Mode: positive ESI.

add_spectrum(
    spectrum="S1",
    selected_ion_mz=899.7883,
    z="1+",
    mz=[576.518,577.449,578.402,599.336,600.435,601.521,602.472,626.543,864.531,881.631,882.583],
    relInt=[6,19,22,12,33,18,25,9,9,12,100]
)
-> Tentative composition C57H104NO6+. What was isolated is the M+1 isotope of that ion. RT = 23.6 min

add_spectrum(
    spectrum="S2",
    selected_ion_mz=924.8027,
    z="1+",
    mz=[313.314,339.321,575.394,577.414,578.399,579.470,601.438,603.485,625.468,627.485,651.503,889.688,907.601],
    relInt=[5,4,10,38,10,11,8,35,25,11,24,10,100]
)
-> Tentative composition C59H106NO6+. Much of the strong signal is not assigned to this ion. RT = 23.7 min

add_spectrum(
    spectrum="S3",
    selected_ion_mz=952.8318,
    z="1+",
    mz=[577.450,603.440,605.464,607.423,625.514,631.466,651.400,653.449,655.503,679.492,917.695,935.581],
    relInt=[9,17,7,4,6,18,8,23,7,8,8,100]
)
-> Tentative composition C61H110NO6+. Much of the strong signal is not assigned to this ion. RT = 23.7 min

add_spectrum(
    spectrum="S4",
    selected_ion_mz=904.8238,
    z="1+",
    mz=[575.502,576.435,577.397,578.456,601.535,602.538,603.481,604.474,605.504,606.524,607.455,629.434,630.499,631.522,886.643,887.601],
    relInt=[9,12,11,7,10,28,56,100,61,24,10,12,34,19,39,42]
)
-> Tentative composition C57H110NO6+. This scan alone may not settle the call. Much of the strong signal is not assigned to this ion. RT = 23.7 min

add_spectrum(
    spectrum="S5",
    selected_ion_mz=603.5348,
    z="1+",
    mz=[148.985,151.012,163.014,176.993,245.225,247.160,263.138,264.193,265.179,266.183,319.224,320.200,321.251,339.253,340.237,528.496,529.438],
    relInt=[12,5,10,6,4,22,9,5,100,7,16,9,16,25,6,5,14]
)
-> Tentative composition C39H71O4+. RT = 23.8 min.
Peak assignments: m/z 339.253 C20H35O4+; m/z 319.224 C20H31O3+; m/z 265.179 C16H25O3+; m/z 245.225 C18H29+

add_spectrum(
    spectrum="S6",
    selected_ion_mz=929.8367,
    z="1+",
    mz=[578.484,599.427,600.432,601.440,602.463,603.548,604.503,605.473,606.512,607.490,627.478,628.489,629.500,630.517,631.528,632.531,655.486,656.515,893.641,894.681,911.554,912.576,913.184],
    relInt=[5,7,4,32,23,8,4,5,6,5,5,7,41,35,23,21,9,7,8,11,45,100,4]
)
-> Tentative composition C59H110NO6+. What was isolated is the M+1 isotope of that ion. RT = 23.8 min

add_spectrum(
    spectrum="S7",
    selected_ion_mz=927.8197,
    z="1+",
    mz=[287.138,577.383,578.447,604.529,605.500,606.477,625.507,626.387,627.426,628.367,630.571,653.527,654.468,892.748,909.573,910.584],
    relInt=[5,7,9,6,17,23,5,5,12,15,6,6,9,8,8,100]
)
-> Tentative composition C59H108NO6+. What was isolated is the M+1 isotope of that ion. RT = 23.9 min

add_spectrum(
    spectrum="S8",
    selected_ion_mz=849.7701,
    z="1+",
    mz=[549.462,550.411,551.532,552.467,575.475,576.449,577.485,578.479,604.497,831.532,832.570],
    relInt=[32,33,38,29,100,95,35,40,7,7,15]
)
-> Tentative composition C57H101O4+. Much of the strong signal is not assigned to this ion. RT = 24.0 min

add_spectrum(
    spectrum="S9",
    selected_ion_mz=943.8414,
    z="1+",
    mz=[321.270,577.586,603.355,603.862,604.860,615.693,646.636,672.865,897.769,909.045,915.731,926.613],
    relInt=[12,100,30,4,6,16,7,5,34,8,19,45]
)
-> Tentative composition C59H111N2O6+. This ion alone may not settle the call. RT = 24.0 min

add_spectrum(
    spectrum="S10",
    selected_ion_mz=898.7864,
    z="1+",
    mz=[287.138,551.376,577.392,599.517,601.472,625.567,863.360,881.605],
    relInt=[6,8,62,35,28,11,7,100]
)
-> Tentative composition C57H104NO6+. Much of the strong signal is not assigned to this ion. RT = 24.2 min

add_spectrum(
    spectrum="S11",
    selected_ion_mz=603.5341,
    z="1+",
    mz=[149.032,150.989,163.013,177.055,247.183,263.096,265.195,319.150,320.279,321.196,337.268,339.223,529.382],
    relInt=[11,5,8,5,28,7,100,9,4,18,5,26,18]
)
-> Tentative composition C39H71O4+. RT = 24.2 min

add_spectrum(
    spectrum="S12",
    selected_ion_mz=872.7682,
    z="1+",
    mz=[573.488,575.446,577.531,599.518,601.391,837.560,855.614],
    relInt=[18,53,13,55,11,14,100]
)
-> Tentative composition C55H102NO6+. Much of the strong signal is not assigned to this ion. RT = 24.2 min

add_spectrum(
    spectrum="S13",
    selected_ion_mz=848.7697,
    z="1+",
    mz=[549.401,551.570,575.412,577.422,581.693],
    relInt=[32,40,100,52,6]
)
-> Tentative composition C53H102NO6+. Much of the strong signal is not assigned to this ion. RT = 24.3 min

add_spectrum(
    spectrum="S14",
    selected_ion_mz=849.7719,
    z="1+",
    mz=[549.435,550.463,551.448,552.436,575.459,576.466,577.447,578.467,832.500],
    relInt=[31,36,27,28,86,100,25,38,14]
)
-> Tentative composition C53H102NO6+. What was isolated is the M+1 isotope of that ion. RT = 24.3 min

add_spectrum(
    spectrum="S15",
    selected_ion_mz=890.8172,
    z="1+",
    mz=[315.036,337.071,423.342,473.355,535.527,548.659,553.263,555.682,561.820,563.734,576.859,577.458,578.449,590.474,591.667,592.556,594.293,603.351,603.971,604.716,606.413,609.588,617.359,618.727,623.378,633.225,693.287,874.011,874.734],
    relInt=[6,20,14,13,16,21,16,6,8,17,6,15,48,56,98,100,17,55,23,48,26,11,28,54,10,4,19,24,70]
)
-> Tentative composition C56H108NO6+. RT = 24.5 min

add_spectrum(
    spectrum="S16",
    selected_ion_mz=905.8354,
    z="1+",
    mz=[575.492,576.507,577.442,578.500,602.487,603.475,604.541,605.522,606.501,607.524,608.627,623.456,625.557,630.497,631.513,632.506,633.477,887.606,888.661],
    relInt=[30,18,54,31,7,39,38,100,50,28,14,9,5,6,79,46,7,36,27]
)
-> Tentative composition C57H110NO6+. What was isolated is the M+1 isotope of that ion. RT = 24.5 min

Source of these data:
Source: Mus musculus
Instrument: LTQ-FT Thermo Scientific
Sample: treatment: fed normal chow diet; genotype: wild type; method: phospholipid positive mode LC-MS, FT-ICR; material: hepatocyte lipid droplets
Title: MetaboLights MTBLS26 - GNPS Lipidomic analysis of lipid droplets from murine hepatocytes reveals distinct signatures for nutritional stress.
